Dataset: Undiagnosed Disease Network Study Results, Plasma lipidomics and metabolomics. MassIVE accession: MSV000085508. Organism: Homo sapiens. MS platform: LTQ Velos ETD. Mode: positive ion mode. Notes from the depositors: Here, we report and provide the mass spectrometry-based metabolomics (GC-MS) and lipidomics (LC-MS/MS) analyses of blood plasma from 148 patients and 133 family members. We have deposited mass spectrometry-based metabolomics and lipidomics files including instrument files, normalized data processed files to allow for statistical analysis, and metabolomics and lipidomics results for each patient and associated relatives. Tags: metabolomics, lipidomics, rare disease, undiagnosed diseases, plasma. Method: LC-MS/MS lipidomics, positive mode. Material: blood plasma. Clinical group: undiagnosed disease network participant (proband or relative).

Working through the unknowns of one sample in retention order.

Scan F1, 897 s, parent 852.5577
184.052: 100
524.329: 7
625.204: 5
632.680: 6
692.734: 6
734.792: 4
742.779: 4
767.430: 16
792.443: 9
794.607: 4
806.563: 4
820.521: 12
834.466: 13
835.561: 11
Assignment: Tentative composition C43H83NO13P+. Another ion of the same compound would help confirm this. Confidence 0.80.

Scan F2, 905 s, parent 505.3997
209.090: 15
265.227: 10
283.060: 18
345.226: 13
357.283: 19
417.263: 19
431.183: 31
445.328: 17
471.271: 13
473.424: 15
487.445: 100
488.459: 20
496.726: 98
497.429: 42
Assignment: Tentative composition C30H53N2O4+. A better scan would help confirm this. Some main peaks are unassigned, so the spectrum may be mixed.

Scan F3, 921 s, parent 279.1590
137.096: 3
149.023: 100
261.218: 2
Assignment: [M+H]+ of C16H22O4; a weak lead is Dibutyl phthalate, CCCCOC(=O)c1ccccc1C(=O)OCCCC or something close to it. Class: Benzene and substituted derivatives. Confidence 0.51.
Candidates for C16H22O4 [M+H]+, with the chance of each: Dibutyl phthalate, CCCCOC(=O)c1ccccc1C(=O)OCCCC 0.51; Diisobutyl phthalate, CC(C)COC(=O)c1ccccc1C(=O)OCC(C)C 0.07; MEHP, CCCCC(CC)COC(=O)c1ccccc1C(=O)O 0.05; other 0.37
Peaks: m/z 149.023 C8H5O3+

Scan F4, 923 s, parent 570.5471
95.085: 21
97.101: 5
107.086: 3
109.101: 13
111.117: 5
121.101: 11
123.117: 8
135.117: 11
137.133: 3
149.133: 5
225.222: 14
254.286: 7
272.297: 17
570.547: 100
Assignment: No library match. Formula: undetermined. Small ions: 149.133 C11H17+, 137.133 C10H17+, 135.117 C10H15+, 123.117 C9H15+, 121.101 C9H13+, 111.117 C8H15+, 109.101 C8H13+, 107.086 C8H11+, 97.101 C7H13+, 95.085 C7H11+.

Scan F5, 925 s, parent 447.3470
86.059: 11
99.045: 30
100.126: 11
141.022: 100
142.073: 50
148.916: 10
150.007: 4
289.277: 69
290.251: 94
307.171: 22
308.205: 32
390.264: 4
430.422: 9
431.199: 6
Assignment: Tentative composition C28H47O4+. A better scan would help confirm this. Some main peaks are unassigned, so the spectrum may be mixed.

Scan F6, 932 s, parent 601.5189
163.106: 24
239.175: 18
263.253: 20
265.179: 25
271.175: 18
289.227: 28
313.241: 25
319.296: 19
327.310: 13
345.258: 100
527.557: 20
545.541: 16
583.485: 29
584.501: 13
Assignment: Tentative composition C39H69O4+. A better scan would help confirm this. Some main peaks are unassigned, so the spectrum may be mixed.

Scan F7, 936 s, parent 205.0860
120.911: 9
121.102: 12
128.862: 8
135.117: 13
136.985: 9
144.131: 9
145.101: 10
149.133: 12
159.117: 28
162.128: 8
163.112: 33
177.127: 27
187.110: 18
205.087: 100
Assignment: Tentative composition C12H13O3+. A better scan would help confirm this.

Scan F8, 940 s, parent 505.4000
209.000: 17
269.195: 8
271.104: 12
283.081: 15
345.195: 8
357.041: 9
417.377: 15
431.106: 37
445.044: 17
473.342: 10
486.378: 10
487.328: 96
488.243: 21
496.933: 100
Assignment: Tentative composition C30H53N2O4+. A better scan would help confirm this. Some main peaks are unassigned, so the spectrum may be mixed.

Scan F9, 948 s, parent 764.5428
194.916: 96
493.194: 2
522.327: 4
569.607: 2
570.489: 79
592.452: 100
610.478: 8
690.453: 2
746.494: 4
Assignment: Tentative composition C40H79NO10P+. A better scan would help confirm this.

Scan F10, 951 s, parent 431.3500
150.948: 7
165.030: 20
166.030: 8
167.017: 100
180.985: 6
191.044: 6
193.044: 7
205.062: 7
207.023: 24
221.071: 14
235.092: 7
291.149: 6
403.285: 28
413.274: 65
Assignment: Ion formula C28H47O3+; adduct and structure open. A better scan would help confirm this. Some main peaks are unassigned, so the spectrum may be mixed.

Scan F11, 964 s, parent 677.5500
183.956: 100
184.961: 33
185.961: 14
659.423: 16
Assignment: Likely inorganic or metal-containing ion. Confidence 0.65.

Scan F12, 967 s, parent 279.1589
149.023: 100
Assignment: [M+H]+ of C16H22O4; a weak lead is Dibutyl phthalate, CCCCOC(=O)c1ccccc1C(=O)OCCCC or something close to it. Class: Benzene and substituted derivatives. Confidence 0.52.
Candidates for C16H22O4 [M+H]+, with the chance of each: Dibutyl phthalate, CCCCOC(=O)c1ccccc1C(=O)OCCCC 0.52; Diisobutyl phthalate, CC(C)COC(=O)c1ccccc1C(=O)OCC(C)C 0.07; MEHP, CCCCC(CC)COC(=O)c1ccccc1C(=O)O 0.05; other 0.36
Peaks: m/z 149.023 C8H5O3+

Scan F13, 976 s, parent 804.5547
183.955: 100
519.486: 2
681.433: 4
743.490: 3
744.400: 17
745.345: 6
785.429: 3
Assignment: Ion formula C46H79NO8P+; adduct and structure open. A better scan would help confirm this.

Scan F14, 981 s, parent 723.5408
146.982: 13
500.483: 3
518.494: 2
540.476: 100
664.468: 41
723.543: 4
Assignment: A weak lead: SM 34:2;O2, C39H77N2O6P, [M+Na]+. Confidence 0.55.
Peaks: m/z 146.982 C2H5NaO4P+; m/z 664.468 C36H68NNaO6P+; m/z 723.543 C39H77N2NaO6P+ (precursor)

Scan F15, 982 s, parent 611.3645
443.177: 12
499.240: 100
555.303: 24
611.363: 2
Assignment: Tentative composition C40H52O3P+. Class: Benzene and substituted derivatives. Confidence 0.66.
Candidates for C40H51O3P [M+H]+, with the chance of each: CC(C)(C)c1ccc(OP(Oc2ccc(-c3ccccc3)cc2)Oc2ccc(C(C)(C)C)cc2C(C)(C)C)c(C(C)(C)C)c1 (in silico) 0.10; other 0.90
Peaks: m/z 443.177 C28H28O3P+; m/z 499.240 C32H36O3P+; m/z 555.303 C36H44O3P+; m/z 611.363 C40H52O3P+ (precursor)
